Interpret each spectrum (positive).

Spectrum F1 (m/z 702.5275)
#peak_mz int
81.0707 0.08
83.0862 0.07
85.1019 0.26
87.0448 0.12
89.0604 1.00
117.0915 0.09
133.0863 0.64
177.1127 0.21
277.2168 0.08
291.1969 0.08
By mass alone: 133.0863 C6H13O3+, 117.0915 C6H13O2+, 89.0604 C4H9O2+, 87.0448 C4H7O2+, 85.1019 C6H13+, 83.0862 C6H11+, 81.0707 C6H9+. Often a marker: 133.0863 (polyethylene glycol unit), 89.0604 (polyethylene glycol unit); isomers are possible. Formula: undetermined. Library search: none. Elutes at 9.8 min.

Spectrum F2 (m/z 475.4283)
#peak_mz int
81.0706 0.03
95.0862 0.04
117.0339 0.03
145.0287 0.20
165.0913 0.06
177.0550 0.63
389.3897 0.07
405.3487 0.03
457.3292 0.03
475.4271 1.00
By mass alone: 95.0862 C7H11+, 81.0706 C6H9+. Formula: undetermined. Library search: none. Elutes at 10.1 min.

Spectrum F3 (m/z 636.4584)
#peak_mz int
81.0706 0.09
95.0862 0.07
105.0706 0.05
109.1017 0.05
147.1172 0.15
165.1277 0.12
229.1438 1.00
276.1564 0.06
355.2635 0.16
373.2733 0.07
Formula candidates: C35H62N3O7+, score 0.51; C33H67NO8P+, score 0.12. Assuming C35H62N3O7+: fragments: 355.2635 C24H35O2+, 276.1564 C11H22N3O5+, 229.1438 C12H21O4+, 165.1277 C11H17O+, 147.1172 C11H15+, 109.1017 C8H13+, 105.0706 C8H9+, 95.0862 C7H11+, 81.0706 C6H9+. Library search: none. Elutes at 9.5 min.

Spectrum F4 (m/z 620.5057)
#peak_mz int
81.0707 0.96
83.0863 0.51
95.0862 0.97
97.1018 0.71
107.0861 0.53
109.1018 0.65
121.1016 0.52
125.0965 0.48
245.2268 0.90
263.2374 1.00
Formula candidates: C41H66NO3+, score 0.78. Assuming C41H66NO3+: fragments: 263.2374 C18H31O+, 245.2268 C18H29+, 125.0965 C8H13O+, 121.1016 C9H13+, 109.1018 C8H13+, 107.0861 C8H11+, 97.1018 C7H13+, 95.0862 C7H11+, 83.0863 C6H11+, 81.0707 C6H9+. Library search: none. Elutes at 10.8 min.

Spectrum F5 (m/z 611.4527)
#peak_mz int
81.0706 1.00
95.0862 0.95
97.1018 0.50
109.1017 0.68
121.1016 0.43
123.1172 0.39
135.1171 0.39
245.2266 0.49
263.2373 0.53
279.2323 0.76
Ion formula probably C35H63O8+. (p = 0.55). Elutes at 11.2 min.
Peak formulas, by exact mass: m/z 81.0706 C6H9+; m/z 95.0862 C7H11+; m/z 97.1018 C7H13+; m/z 109.1017 C8H13+; m/z 121.1016 C9H13+; m/z 123.1172 C9H15+; m/z 135.1171 C10H15+; m/z 245.2266 C18H29+; m/z 263.2373 C18H31O+; m/z 279.2323 C18H31O2+

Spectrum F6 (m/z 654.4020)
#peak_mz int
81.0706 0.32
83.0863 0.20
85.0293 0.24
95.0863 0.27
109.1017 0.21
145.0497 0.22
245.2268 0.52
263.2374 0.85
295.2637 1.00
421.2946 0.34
By mass alone: 109.1017 C8H13+, 95.0863 C7H11+, 85.0293 C4H5O2+, 83.0863 C6H11+, 81.0706 C6H9+. Formula candidates: C38H56NO8+, score 0.45. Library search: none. Elutes at 8.5 min.

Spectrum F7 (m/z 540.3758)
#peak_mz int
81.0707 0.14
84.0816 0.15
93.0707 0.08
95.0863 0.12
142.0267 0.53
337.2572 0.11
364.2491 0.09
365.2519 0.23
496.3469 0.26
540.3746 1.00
By mass alone: 95.0863 C7H11+, 93.0707 C7H9+, 84.0816 C5H10N+, 81.0707 C6H9+. Often a marker: 84.0816 (lysine or pipecolate immonium); isomers are possible. Formula: undetermined. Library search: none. Elutes at 9.7 min.

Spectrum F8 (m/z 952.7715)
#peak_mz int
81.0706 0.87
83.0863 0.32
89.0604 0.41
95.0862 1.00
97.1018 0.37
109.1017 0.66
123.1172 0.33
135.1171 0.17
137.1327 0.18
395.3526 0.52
By mass alone: 137.1327 C10H17+, 135.1171 C10H15+, 123.1172 C9H15+, 109.1017 C8H13+, 97.1018 C7H13+, 95.0862 C7H11+, 89.0604 C4H9O2+, 83.0863 C6H11+, 81.0706 C6H9+. Often a marker: 89.0604 (polyethylene glycol unit); isomers are possible. Formula: undetermined. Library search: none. Elutes at 12.1 min.

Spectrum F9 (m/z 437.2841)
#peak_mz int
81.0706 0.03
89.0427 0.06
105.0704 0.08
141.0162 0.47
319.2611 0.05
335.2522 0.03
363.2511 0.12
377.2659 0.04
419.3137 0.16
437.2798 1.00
By mass alone: 105.0704 C8H9+, 81.0706 C6H9+. Formula: undetermined. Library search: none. Elutes at 10.3 min.

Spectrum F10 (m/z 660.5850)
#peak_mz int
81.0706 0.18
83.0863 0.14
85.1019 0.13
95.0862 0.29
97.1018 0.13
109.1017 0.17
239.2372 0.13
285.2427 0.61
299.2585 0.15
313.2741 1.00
By mass alone: 109.1017 C8H13+, 97.1018 C7H13+, 95.0862 C7H11+, 85.1019 C6H13+, 83.0863 C6H11+, 81.0706 C6H9+. Formula: undetermined. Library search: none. Elutes at 12.3 min.

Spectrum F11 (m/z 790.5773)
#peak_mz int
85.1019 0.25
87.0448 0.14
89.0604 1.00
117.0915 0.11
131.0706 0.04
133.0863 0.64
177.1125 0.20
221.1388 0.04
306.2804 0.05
By mass alone: 133.0863 C6H13O3+, 117.0915 C6H13O2+, 89.0604 C4H9O2+, 87.0448 C4H7O2+, 85.1019 C6H13+. Often a marker: 133.0863 (polyethylene glycol unit), 89.0604 (polyethylene glycol unit); isomers are possible. Formula: undetermined. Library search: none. Elutes at 9.8 min.

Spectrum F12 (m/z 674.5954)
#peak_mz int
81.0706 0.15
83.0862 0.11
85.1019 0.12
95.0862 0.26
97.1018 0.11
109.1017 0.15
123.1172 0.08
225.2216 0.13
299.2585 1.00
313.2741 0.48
Ion formula probably C39H80NO7+. Elutes at 12.7 min.
Peak formulas, by exact mass: m/z 81.0706 C6H9+; m/z 83.0862 C6H11+; m/z 85.1019 C6H13+; m/z 95.0862 C7H11+; m/z 97.1018 C7H13+; m/z 109.1017 C8H13+; m/z 123.1172 C9H15+; m/z 225.2216 C15H29O+; m/z 299.2585 C18H35O3+; m/z 313.2741 C19H37O3+

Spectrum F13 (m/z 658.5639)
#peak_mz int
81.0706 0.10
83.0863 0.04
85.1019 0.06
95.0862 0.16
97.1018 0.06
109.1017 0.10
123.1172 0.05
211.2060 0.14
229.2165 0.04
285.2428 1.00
C38H76NO7+; most likely C38H72O7 as [M+NH4]+. No structure assigned. (p = 0.76). Elutes at 11.7 min.
Peak formulas, by exact mass: m/z 81.0706 C6H9+; m/z 83.0863 C6H11+; m/z 85.1019 C6H13+; m/z 95.0862 C7H11+; m/z 97.1018 C7H13+; m/z 109.1017 C8H13+; m/z 123.1172 C9H15+; m/z 211.2060 C14H27O+; m/z 229.2165 C14H29O2+; m/z 285.2428 C17H33O3+

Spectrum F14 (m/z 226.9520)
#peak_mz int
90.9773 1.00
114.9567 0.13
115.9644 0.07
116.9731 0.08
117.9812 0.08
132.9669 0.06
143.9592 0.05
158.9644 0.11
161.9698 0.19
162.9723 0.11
Reads as inorganic or metal-containing ion. (p = 0.80). Elutes at 13.7 min.

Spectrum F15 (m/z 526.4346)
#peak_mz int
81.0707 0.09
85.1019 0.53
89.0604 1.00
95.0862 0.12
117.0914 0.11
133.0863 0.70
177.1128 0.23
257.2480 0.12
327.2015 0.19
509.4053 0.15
By mass alone: 133.0863 C6H13O3+, 117.0914 C6H13O2+, 95.0862 C7H11+, 89.0604 C4H9O2+, 85.1019 C6H13+, 81.0707 C6H9+. Often a marker: 133.0863 (polyethylene glycol unit), 89.0604 (polyethylene glycol unit); isomers are possible. Formula: undetermined. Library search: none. Elutes at 10.0 min.

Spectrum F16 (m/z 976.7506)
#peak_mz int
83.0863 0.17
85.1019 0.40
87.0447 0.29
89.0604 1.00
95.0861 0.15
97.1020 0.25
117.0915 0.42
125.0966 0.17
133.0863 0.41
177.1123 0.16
By mass alone: 133.0863 C6H13O3+, 125.0966 C8H13O+, 117.0915 C6H13O2+, 97.1020 C7H13+, 95.0861 C7H11+, 89.0604 C4H9O2+, 87.0447 C4H7O2+, 85.1019 C6H13+, 83.0863 C6H11+. Often a marker: 133.0863 (polyethylene glycol unit), 89.0604 (polyethylene glycol unit); isomers are possible. Formula: undetermined. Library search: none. Elutes at 11.0 min.

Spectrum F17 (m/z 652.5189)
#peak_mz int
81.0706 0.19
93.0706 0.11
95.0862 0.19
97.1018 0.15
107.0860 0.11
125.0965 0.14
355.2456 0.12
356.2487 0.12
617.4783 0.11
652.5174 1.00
By mass alone: 125.0965 C8H13O+, 107.0860 C8H11+, 97.1018 C7H13+, 95.0862 C7H11+, 93.0706 C7H9+, 81.0706 C6H9+. Formula: undetermined. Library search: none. Elutes at 10.9 min.

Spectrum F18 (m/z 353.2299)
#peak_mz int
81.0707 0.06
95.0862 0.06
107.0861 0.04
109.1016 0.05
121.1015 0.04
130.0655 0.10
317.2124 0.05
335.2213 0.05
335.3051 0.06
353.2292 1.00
C18H34NaO5+; most likely C18H34O5 as [M+Na]+. No structure assigned. Likely class: Fatty Acyls. Another ion of the same compound would help confirm this. (p = 0.89). Elutes at 9.1 min.
Peak formulas, by exact mass: m/z 81.0707 C6H9+; m/z 95.0862 C7H11+; m/z 107.0861 C8H11+; m/z 109.1016 C8H13+; m/z 121.1015 C9H13+; m/z 335.2213 C18H32NaO4+ (H2O lost); m/z 353.2292 C18H34NaO5+ (precursor)

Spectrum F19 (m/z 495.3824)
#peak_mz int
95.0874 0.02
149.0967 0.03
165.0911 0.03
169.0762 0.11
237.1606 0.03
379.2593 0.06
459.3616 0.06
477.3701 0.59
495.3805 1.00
Formula candidates: C28H51N2O5+, score 0.37. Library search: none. Elutes at 7.7 min.

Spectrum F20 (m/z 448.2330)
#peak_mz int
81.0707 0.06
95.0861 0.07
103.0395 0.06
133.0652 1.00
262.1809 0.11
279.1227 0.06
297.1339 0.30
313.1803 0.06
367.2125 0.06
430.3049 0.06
Ion formula probably C24H34NO7+. (p = 0.56). Elutes at 7.9 min.
Peak formulas, by exact mass: m/z 81.0707 C6H9+; m/z 95.0861 C7H11+; m/z 103.0395 C4H7O3+; m/z 133.0652 C9H9O+; m/z 262.1809 C16H24NO2+; m/z 279.1227 C15H19O5+; m/z 297.1339 C15H21O6+; m/z 313.1803 C20H25O3+; m/z 367.2125 C20H31O6+ (C4H3NO lost)

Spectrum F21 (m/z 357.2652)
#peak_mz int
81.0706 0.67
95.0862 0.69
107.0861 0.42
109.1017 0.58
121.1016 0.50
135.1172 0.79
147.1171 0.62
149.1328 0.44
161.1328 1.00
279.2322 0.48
Ion formula probably C20H37O5+. (p = 0.56). Elutes at 9.3 min.
Peak formulas, by exact mass: m/z 81.0706 C6H9+; m/z 95.0862 C7H11+; m/z 107.0861 C8H11+; m/z 109.1017 C8H13+; m/z 121.1016 C9H13+; m/z 135.1172 C10H15+; m/z 147.1171 C11H15+; m/z 149.1328 C11H17+; m/z 161.1328 C12H17+; m/z 279.2322 C18H31O2+ (C2H6O3 lost)

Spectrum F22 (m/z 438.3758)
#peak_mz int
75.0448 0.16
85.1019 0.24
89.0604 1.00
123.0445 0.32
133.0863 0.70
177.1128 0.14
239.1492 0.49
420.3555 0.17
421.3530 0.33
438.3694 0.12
By mass alone: 133.0863 C6H13O3+, 123.0445 C7H7O2+, 89.0604 C4H9O2+, 85.1019 C6H13+, 75.0448 C3H7O2+. Often a marker: 133.0863 (polyethylene glycol unit), 89.0604 (polyethylene glycol unit); isomers are possible. Formula: undetermined. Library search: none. Elutes at 9.9 min.

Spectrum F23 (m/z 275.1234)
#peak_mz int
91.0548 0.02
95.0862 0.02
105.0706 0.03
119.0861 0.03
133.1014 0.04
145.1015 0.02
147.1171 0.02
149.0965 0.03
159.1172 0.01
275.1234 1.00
By mass alone: 159.1172 C12H15+, 149.0965 C10H13O+, 147.1171 C11H15+, 145.1015 C11H13+, 133.1014 C10H13+, 119.0861 C9H11+, 105.0706 C8H9+, 95.0862 C7H11+, 91.0548 C7H7+. Often a marker: 91.0548 (benzyl or tropylium); isomers are possible. Formula candidates: C11H19N2O6+, score 0.26. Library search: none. Elutes at 7.4 min.

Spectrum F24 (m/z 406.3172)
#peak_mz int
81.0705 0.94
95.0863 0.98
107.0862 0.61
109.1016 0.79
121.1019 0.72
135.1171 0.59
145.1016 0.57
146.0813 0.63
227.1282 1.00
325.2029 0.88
Ion formula probably C21H44NO6+. Another ion of the same compound would help confirm this. (p = 0.70). Elutes at 7.3 min.
Peak formulas, by exact mass: m/z 81.0705 C6H9+; m/z 95.0863 C7H11+; m/z 107.0862 C8H11+; m/z 109.1016 C8H13+; m/z 121.1019 C9H13+; m/z 135.1171 C10H15+; m/z 145.1016 C11H13+; m/z 146.0813 C6H12NO3+

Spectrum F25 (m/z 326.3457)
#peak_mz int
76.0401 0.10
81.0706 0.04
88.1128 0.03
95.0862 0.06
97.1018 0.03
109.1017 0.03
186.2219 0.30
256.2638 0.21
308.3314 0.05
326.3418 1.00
By mass alone: 109.1017 C8H13+, 97.1018 C7H13+, 95.0862 C7H11+, 88.1128 C5H14N+, 81.0706 C6H9+, 76.0401 C2H6NO2+. Formula: undetermined. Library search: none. Elutes at 9.6 min.

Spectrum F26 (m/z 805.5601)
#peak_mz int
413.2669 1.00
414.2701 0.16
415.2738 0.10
[M+Na]+ of C48H78O8; a weak lead is CC(CCC(=O)O)C1CCC2C3C(O)CC4CC(OC(=O)CCC(C)C5CCC6C7C(O)CC8CC(O)CCC8(C)C7CC(O)C56C)CCC4(C)C3CCC12C or something close to it. Another ion of the same compound would help confirm this. (p = 0.51). Elutes at 8.7 min.
Peak formulas, by exact mass: m/z 413.2669 C24H38NaO4+

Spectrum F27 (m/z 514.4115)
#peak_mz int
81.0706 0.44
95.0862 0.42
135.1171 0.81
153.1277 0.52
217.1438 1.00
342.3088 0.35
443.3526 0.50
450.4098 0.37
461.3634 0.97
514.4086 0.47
Ion formula probably C29H56NO6+. (p = 0.78). Elutes at 10.4 min.
Peak formulas, by exact mass: m/z 81.0706 C6H9+; m/z 95.0862 C7H11+; m/z 135.1171 C10H15+; m/z 153.1277 C10H17O+; m/z 217.1438 C11H21O4+; m/z 443.3526 C29H47O3+ (H9NO3 lost); m/z 461.3634 C29H49O4+ (2 H2O + NH3 lost); m/z 514.4086 C29H56NO6+ (precursor)

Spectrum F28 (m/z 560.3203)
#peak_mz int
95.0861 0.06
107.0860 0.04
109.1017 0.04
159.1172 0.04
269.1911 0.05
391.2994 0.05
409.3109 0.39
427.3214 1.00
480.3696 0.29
By mass alone: 95.0861 C7H11+. Formula candidates: C24H51NO11P+, score 0.23; C29H47NNaO8+, score 0.14; C31H46NO8+, score 0.09. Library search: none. Elutes at 7.6 min.

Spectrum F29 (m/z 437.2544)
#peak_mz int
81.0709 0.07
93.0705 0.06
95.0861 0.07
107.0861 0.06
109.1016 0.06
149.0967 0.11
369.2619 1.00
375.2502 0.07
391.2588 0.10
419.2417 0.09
By mass alone: 149.0967 C10H13O+, 109.1016 C8H13+, 107.0861 C8H11+, 95.0861 C7H11+, 93.0705 C7H9+, 81.0709 C6H9+. Formula: undetermined. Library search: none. Elutes at 8.0 min.

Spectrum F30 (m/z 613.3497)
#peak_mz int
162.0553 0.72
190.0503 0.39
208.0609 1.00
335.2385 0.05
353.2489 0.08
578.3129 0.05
Formula candidates: C34H49N2O8+, score 0.57. Assuming C34H49N2O8+: fragments: 578.3129 C34H44NO7+, 353.2489 C24H33O2+, 335.2385 C24H31O+, 208.0609 C10H10NO4+, 190.0503 C10H8NO3+, 162.0553 C9H8NO2+. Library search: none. Elutes at 7.8 min.

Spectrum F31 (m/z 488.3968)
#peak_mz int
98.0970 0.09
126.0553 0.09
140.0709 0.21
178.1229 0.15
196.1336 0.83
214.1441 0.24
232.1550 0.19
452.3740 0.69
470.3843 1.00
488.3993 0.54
Formula candidates: C27H54NO6+, score 0.89. Top candidate: [M+H]+ of C27H53NO6. Assuming C27H54NO6+: peaks explained: 470.3843 C27H52NO5+, 452.3740 C27H50NO4+, 232.1550 C11H22NO4+, 214.1441 C11H20NO3+, 196.1336 C11H18NO2+, 178.1229 C11H16NO+, 140.0709 C7H10NO2+, 126.0553 C6H8NO2+, 98.0970 C6H12N+. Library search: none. Elutes at 9.7 min.

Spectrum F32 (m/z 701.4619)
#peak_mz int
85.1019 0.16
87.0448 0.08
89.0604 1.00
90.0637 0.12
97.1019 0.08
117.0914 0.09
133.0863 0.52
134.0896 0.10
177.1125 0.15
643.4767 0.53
By mass alone: 133.0863 C6H13O3+, 117.0914 C6H13O2+, 97.1019 C7H13+, 89.0604 C4H9O2+, 87.0448 C4H7O2+, 85.1019 C6H13+. Often a marker: 133.0863 (polyethylene glycol unit), 89.0604 (polyethylene glycol unit); isomers are possible. Formula: undetermined. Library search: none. Elutes at 10.6 min.

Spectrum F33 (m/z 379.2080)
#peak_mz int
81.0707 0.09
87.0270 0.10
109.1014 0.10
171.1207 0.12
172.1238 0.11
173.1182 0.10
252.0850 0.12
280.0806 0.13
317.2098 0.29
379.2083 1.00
Ion formula probably C16H31N2O8+. This spectrum alone may not be enough to confirm it. Elutes at 8.2 min.

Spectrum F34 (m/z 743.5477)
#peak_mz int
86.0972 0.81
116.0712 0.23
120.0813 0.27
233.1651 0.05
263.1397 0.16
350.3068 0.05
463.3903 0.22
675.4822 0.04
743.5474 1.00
By mass alone: 120.0813 C8H10N+, 116.0712 C5H10NO2+, 86.0972 C5H12N+. Often a marker: 120.0813 (phenylalanine immonium), 86.0972 (leucine or isoleucine immonium); isomers are possible. Formula: undetermined. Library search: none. Elutes at 10.5 min.

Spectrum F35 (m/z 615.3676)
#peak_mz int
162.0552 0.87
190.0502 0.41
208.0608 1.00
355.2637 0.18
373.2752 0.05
Ion formula probably C34H51N2O8+. Likely class: Steroids and steroid derivatives. (p = 0.65). Elutes at 8.0 min.
Peak formulas, by exact mass: m/z 162.0552 C9H8NO2+; m/z 190.0502 C10H8NO3+; m/z 208.0608 C10H10NO4+; m/z 355.2637 C24H35O2+; m/z 373.2752 C24H37O3+

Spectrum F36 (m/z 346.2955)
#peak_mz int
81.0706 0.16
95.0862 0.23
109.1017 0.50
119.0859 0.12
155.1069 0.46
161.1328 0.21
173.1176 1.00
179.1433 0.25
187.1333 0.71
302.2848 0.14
Tentatively the lipid FA 19:1;O2 (C19H36O4, [M+NH4]+). (p = 0.56). Elutes at 8.9 min.
Peak formulas, by exact mass: m/z 81.0706 C6H9+; m/z 95.0862 C7H11+; m/z 109.1017 C8H13+; m/z 119.0859 C9H11+; m/z 155.1069 C9H15O2+; m/z 161.1328 C12H17+; m/z 173.1176 C9H17O3+; m/z 179.1433 C12H19O+; m/z 187.1333 C10H19O3+

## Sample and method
Sample origin: Mus musculus
Mass spectrometer: Q Exactive
Study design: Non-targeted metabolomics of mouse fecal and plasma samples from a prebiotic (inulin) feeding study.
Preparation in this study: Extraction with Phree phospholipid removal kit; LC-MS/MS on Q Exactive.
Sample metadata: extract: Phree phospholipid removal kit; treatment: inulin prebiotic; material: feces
Project: Plasma and Fecal Samples
